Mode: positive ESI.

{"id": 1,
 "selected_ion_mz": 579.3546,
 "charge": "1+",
 "peak_list": [[422.2438, 1000, "C25H32N3O3+"], [255.1489, 739, "C16H19N2O+"], [329.1852, 728, "C19H25N2O3+"], [547.3250, 448, "C32H43N4O4+"], [455.2778, 366], [579.3508, 213, "C33H47N4O5+ precursor"], [89.0597, 123], [126.0916, 106, "C7H12NO+"], [423.2449, 96], [83.0855, 72, "C6H11+"], [548.3315, 65], [133.0860, 64], [86.0963, 62, "C5H12N+"], [532.4222, 60], [456.2809, 60], [182.7953, 59], [55.0546, 57, "C4H7+"], [228.0928, 56], [282.3352, 56], [454.2729, 55, "C31H36NO2+"], [144.0639, 54], [60.0559, 51]]}
Result: C33H47N4O5+; most likely C33H46N4O5 as [M+H]+. No structure assigned. (p = 0.70). Elutes at 4.5 min.

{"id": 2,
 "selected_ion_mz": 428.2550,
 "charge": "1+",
 "peak_list": [[428.2549, 1000, "C24H34N3O4+ precursor"], [303.1697, 490, "C17H23N2O3+"], [89.0595, 418], [121.0646, 331, "C8H9O+"], [57.0703, 295, "C4H9+"], [368.2344, 289], [243.1495, 247, "C15H19N2O+"], [165.0902, 149, "C10H13O2+"], [93.0698, 145, "C7H9+"], [83.0855, 137, "C6H11+"], [133.0640, 137, "C9H9O+"], [237.1115, 134, "C13H17O4+"], [315.1784, 126], [209.1167, 108, "C12H17O3+"], [133.0861, 99], [95.0854, 89, "C7H11+"], [285.1578, 87], [329.2115, 78, "C21H29O3+"], [109.1004, 74, "C8H13+"], [159.1171, 73, "C12H15+"], [105.0695, 73, "C8H9+"], [80.9481, 70]]}
Result: Ion formula probably C24H34N3O4+. A better scan would help confirm this. (p = 0.74). Elutes at 4.7 min.

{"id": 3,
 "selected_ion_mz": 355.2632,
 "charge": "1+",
 "peak_list": [[355.2642, 1000, "C24H35O2+ precursor"], [81.0699, 257, "C6H9+"], [305.1273, 250], [287.1167, 230], [105.0700, 219, "C8H9+"], [95.0855, 205, "C7H11+"], [80.9479, 190], [161.1323, 189, "C12H17+"], [145.1014, 188, "C11H13+"], [93.0699, 171, "C7H9+"], [159.1168, 170, "C12H15+"], [119.0859, 167, "C9H11+"], [133.1016, 165, "C10H13+"], [173.1321, 144, "C13H17+"], [147.1172, 139, "C11H15+"], [199.1481, 86, "C15H19+"], [135.1166, 79, "C10H15+"], [107.0855, 75, "C8H11+"], [297.1032, 72], [185.1322, 71, "C14H17+"], [213.1629, 68, "C16H21+"], [180.1018, 68]]}
Result: Ion formula probably C24H35O2+. (p = 0.82). Elutes at 4.4 min.

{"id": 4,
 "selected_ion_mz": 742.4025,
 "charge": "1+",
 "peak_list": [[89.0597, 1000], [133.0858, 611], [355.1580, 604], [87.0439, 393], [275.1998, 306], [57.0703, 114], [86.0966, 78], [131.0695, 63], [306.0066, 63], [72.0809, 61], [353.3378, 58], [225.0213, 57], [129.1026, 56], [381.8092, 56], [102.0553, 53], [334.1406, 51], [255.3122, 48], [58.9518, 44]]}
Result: By mass alone: 129.1026 C6H13N2O+, 102.0553 C4H8NO2+, 89.0597 C4H9O2+, 87.0439 C4H7O2+, 86.0966 C5H12N+, 72.0809 C4H10N+, 57.0703 C4H9+. Often a marker: 89.0597 (polyethylene glycol unit); isomers are possible. Formula: undetermined. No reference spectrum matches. Elutes at 4.7 min.

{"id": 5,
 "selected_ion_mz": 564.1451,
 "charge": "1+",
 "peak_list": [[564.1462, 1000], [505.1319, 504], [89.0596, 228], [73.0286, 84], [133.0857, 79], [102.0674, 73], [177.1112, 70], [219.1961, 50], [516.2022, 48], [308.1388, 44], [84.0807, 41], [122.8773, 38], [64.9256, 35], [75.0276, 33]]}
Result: By mass alone: 89.0596 C4H9O2+, 84.0807 C5H10N+, 73.0286 C3H5O2+. Often a marker: 89.0596 (polyethylene glycol unit); isomers are possible. Ranked ion formulas (unconfirmed): C27H27NNaO11+ (score 0.12, explains 79%). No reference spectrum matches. Elutes at 4.7 min.

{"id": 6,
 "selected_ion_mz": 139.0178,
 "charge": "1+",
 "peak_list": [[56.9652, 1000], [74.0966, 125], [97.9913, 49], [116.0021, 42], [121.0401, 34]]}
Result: Likely inorganic or metal-containing ion. (p = 0.80). Elutes at 4.5 min.

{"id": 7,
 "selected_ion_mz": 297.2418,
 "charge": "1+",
 "peak_list": [[232.9285, 1000], [250.9386, 628], [81.0700, 503, "C6H9+"], [99.0803, 478, "C6H11O+"], [71.0858, 461, "C5H11+"], [279.2322, 433, "C18H31O2+"], [95.0854, 401, "C7H11+"], [67.0546, 146, "C5H7+"], [109.1011, 118, "C8H13+"], [93.0698, 117, "C7H9+"], [83.0855, 105, "C6H11+"], [85.1012, 101, "C6H13+"], [105.0700, 97, "C8H9+"], [119.0855, 92, "C9H11+"], [121.1015, 90, "C9H13+"], [186.9217, 89], [133.1013, 87, "C10H13+"], [107.0858, 86, "C8H11+"], [113.0960, 86, "C7H13O+"], [176.9369, 82], [79.0543, 81, "C6H7+"], [149.1326, 80, "C11H17+"]]}
Result: The ion is C18H33O3+. (p = 0.97). Elutes at 4.6 min.

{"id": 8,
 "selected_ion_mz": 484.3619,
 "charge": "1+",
 "peak_list": [[413.3057, 1000, "C27H41O3+"], [59.0495, 612, "C3H7O+"], [431.3155, 199, "C27H43O4+"], [95.0854, 109, "C7H11+"], [159.1163, 100, "C12H15+"], [145.1015, 87, "C11H13+"], [117.0912, 81, "C6H13O2+"], [81.0698, 80, "C6H9+"], [414.3093, 73], [67.0548, 68, "C5H7+"], [60.0560, 67], [301.1528, 64], [105.0701, 63, "C8H9+"], [121.1008, 63, "C9H13+"], [447.3487, 63], [57.0703, 62, "C4H9+"], [213.1652, 61], [115.0751, 60, "C6H11O2+"], [89.0600, 59], [412.2901, 57], [367.3013, 56, "C26H39O+"], [161.1317, 56, "C12H17+"]]}
Result: Likely CC(CCCC(CO)C(=O)O)C1CCC2C3C(O)CC4CC(O)CCC4(C)C3CC(O)C12C or a close isomer (C27H46O6, [M+NH4]+). Likely class: Steroids and steroid derivatives. (p = 0.73). Elutes at 4.6 min.
Candidates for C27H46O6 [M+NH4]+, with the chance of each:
18% CC(CCC(O)C(C)C(=O)O)C1CCC2C3C(O)CC4CC(O)CCC4(C)C3CC(O)C12C
10% COCCOC(=O)CCC(C)C1CCC2C3C(O)CC4CC(O)CCC4(C)C3CC(O)C12C
7% CC(CC(O)CC(C)C1CCC2C3C(O)CC4CC(O)CCC4(C)C3CC(O)C12C)C(=O)O
7% CC(CCC(O)C(C)C1CCC2C3C(O)CC4CC(O)CCC4(C)C3CC(O)C12C)C(=O)O
6% CC(CCCC(CO)C(=O)O)C1CCC2C3C(O)CC4CC(O)CCC4(C)C3CC(O)C12C
52% not listed

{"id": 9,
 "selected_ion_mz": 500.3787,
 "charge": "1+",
 "peak_list": [[59.0496, 1000, "C3H7O+"], [117.0910, 432, "C6H13O2+"], [175.1329, 170, "C9H19O3+"], [57.0340, 65, "C3H5O+"], [233.1753, 51, "C12H25O4+"], [115.0753, 35], [447.3478, 34]]}
Result: [M+NH4]+ of C24H50O9, probably PPG (8), CC(O)COC(C)COC(C)COC(C)COC(C)COC(C)COC(C)COC(C)CO. (p = 0.72). Elutes at 4.6 min.
Candidates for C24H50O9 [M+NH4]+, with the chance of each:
72% PPG (8), CC(O)COC(C)COC(C)COC(C)COC(C)COC(C)COC(C)COC(C)CO
6% CC(O)COC(C)COC(C)COC(C)COCC(C)OCC(C)OCC(C)OCC(C)O
22% not listed

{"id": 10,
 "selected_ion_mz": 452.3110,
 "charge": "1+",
 "peak_list": [[452.3117, 1000, "C24H42N3O5+ precursor"], [406.3064, 526, "C23H40N3O3+"], [311.0789, 214], [126.0914, 184, "C7H12NO+"], [83.0856, 97, "C6H11+"], [89.0598, 92], [407.3063, 83], [55.0547, 78, "C4H7+"], [95.0856, 65, "C7H11+"], [175.1191, 43], [156.0770, 41, "C6H10N3O2+"], [155.0704, 35, "C8H11O3+"], [121.0647, 34, "C8H9O+"], [81.0701, 34, "C6H9+"], [180.1026, 32, "C10H14NO2+"], [110.0711, 27, "C5H8N3+"], [388.2952, 27, "C23H38N3O2+"], [60.0561, 26], [391.2954, 26, "C23H39N2O3+"], [99.0806, 26, "C6H11O+"], [133.0863, 26], [107.0859, 23, "C8H11+"]]}
Result: Ion formula probably C24H42N3O5+. (p = 0.55). Elutes at 4.5 min.

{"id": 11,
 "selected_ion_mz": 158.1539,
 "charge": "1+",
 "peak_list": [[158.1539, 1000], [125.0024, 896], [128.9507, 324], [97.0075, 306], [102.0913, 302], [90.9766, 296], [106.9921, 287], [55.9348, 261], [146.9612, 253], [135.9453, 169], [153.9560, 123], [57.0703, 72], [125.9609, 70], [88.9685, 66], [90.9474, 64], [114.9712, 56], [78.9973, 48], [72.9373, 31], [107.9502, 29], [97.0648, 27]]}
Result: Ion formula probably C9H20NO+. Much of the strong signal is not assigned to this ion. Elutes at 4.5 min.

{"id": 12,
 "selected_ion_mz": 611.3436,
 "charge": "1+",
 "peak_list": [[168.1019, 1000, "C9H14NO2+"], [293.1853, 543, "C16H25N2O3+"], [150.0913, 332, "C9H12NO+"], [275.1749, 191, "C16H23N2O2+"], [108.0807, 138, "C7H10N+"], [294.1885, 49], [169.1054, 43], [126.0913, 41, "C7H12NO+"]]}
Result: Ion formula probably C33H47N4O7+. Likely class: Tetrapyrroles and derivatives. A better scan would help confirm this. (p = 0.83). Elutes at 4.5 min.

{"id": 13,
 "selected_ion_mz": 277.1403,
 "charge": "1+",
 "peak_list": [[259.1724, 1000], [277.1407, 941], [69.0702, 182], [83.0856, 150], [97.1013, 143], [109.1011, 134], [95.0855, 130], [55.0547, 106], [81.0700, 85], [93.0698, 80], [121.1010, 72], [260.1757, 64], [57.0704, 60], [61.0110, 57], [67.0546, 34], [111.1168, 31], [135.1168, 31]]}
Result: The ion is C14H22NaO4+. Another ion of the same compound would help confirm this. Elutes at 4.7 min.

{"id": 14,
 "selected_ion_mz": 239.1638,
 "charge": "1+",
 "peak_list": [[89.0597, 1000], [183.1009, 487, "C10H15O3+"], [90.9764, 456], [133.0857, 437], [239.1651, 127, "C14H23O3+ precursor"], [137.0959, 122, "C9H13O+"], [95.0854, 120, "C7H11+"], [57.0704, 105, "C4H9+"], [123.0799, 87, "C8H11O+"], [119.0854, 72, "C9H11+"], [107.0856, 71, "C8H11+"], [161.1321, 67, "C12H17+"], [105.0334, 66, "C7H5O+"], [93.0701, 64, "C7H9+"], [221.1542, 64, "C14H21O2+"], [103.9544, 64], [91.8862, 58], [81.0698, 56, "C6H9+"], [157.0348, 55], [69.0703, 53, "C5H9+"], [109.1004, 53, "C8H13+"], [85.0646, 52, "C5H9O+"]]}
Result: C14H23O3+; most likely C14H22O3 as [M+H]+. No structure assigned. (p = 0.87). Elutes at 4.8 min.

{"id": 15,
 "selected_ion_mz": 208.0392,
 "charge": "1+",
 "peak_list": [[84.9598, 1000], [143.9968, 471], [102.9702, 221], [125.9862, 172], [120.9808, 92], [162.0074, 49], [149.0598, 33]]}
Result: Likely calcium adduct ion: CaC7H10N3O2+. (p = 0.80). Elutes at 4.6 min.

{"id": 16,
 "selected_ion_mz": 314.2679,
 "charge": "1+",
 "peak_list": [[314.2683, 1000, "C18H36NO3+ precursor"], [149.0597, 496], [296.2578, 450, "C18H34NO2+"], [81.0700, 129, "C6H9+"], [278.2468, 117, "C18H32NO+"], [95.0857, 105, "C7H11+"], [141.1273, 79, "C9H17O+"], [57.0702, 69, "C4H9+"], [71.0857, 64, "C5H11+"], [93.0699, 62, "C7H9+"], [105.0335, 58, "C7H5O+"], [69.0703, 56, "C5H9+"], [97.1012, 51, "C7H13+"], [67.0546, 35, "C5H7+"], [121.1011, 31, "C9H13+"], [135.1168, 31, "C10H15+"], [268.0964, 30], [83.0857, 28, "C6H11+"], [155.1434, 27, "C10H19O+"], [297.2594, 24], [107.0850, 23, "C8H11+"], [125.0960, 20, "C8H13O+"]]}
Result: Ion formula probably C18H36NO3+. (p = 0.74). Elutes at 4.8 min.

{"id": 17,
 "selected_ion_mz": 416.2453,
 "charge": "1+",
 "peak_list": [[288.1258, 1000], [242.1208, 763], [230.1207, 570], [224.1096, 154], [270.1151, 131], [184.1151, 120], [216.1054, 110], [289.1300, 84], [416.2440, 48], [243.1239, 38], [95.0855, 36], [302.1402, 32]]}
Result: Ranked ion formulas (unconfirmed): C21H38NO5S+ (score 0.78, explains 88%). If right, neutral C21H37NO5S, [M+H]+. Under C21H38NO5S+: fragments: 288.1258 C13H22NO4S+, 270.1151 C13H20NO3S+, 242.1208 C12H20NO2S+, 230.1207 C11H20NO2S+, 224.1096 C12H18NOS+, 216.1054 C10H18NO2S+, 184.1151 C10H18NS+. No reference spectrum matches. Elutes at 4.6 min.

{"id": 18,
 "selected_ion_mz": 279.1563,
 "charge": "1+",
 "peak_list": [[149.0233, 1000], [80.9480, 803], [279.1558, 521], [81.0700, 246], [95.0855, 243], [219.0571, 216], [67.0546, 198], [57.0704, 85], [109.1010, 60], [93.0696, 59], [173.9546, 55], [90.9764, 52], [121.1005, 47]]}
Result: Ion formula probably C14H24NaO4+. The call may need more than this one scan. Elutes at 4.6 min.

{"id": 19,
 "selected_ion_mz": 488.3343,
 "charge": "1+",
 "peak_list": [[428.3157, 1000, "C27H42NO3+"], [488.3379, 945, "C29H46NO5+ precursor"], [271.2053, 583, "C19H27O+"], [89.0597, 356], [121.0647, 343, "C8H9O+"], [410.3058, 341, "C27H40NO2+"], [381.2777, 282, "C26H37O2+"], [161.1328, 276, "C12H17+"], [359.2076, 248, "C21H29NO4+•"], [165.0910, 241, "C10H13O2+"], [133.0862, 206], [57.0702, 182, "C4H9+"], [429.3188, 175], [70.0653, 82, "C4H8N+"], [233.1908, 71, "C16H25O+"], [107.0852, 69, "C8H11+"], [126.0917, 69, "C7H12NO+"], [95.0853, 59, "C7H11+"], [161.0961, 57, "C11H13O+"], [147.0807, 57, "C10H11O+"], [470.3267, 55, "C29H44NO4+"], [123.1165, 53, "C9H15+"]]}
Result: C29H46NO5+; most likely C29H45NO5 as [M+H]+. No structure assigned. Likely class: Steroids and steroid derivatives. (p = 0.89). Elutes at 4.7 min.

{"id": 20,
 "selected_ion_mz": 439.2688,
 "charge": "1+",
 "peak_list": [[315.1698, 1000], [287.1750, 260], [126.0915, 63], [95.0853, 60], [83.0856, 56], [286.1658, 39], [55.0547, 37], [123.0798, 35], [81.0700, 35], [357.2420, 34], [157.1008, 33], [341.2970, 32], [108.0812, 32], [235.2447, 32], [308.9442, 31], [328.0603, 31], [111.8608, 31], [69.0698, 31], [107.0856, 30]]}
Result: Ion formula probably C24H39O7+. The call may need more than this one scan. Much of the strong signal is not assigned to this ion. Elutes at 4.7 min.

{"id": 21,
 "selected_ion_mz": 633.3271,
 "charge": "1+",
 "peak_list": [[315.1671, 1000], [633.3251, 134, "C33H46N4NaO7+ precursor"], [89.0595, 115], [297.1554, 113, "C13H21N4O4+"], [316.1700, 95], [133.0857, 74], [73.0286, 70, "C3H5O2+"], [164.0699, 35], [86.0963, 32], [148.0733, 30]]}
Result: Ion formula probably C33H46N4NaO7+. Another ion of the same compound would help confirm this. (p = 0.52). Elutes at 4.5 min.

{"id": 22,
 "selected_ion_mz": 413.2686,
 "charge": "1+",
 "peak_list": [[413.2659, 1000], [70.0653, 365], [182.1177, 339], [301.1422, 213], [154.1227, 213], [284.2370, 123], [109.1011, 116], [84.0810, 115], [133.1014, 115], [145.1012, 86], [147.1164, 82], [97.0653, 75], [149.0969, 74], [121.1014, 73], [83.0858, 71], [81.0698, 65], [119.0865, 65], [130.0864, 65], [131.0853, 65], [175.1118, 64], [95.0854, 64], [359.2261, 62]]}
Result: By mass alone: 154.1227 C9H16NO+, 149.0969 C10H13O+, 147.1164 C11H15+, 145.1012 C11H13+, 133.1014 C10H13+, 131.0853 C10H11+, 130.0864 C6H12NO2+, 121.1014 C9H13+, 109.1011 C8H13+, 97.0653 C6H9O+, 95.0854 C7H11+, 84.0810 C5H10N+, 83.0858 C6H11+, 81.0698 C6H9+, 70.0653 C4H8N+. Often a marker: 84.0810 (lysine or pipecolate immonium), 70.0653 (proline immonium); isomers are possible. Formula: undetermined. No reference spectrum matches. Elutes at 4.4 min.

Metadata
Sample origin: Homo sapiens
Acquired on: Q Exactive
Treatment: stored in buffer
Material: stool
Method: C18 RP UHPLC positive, Q Exactive
Project: Neurogerm Core buffer-stored samples.
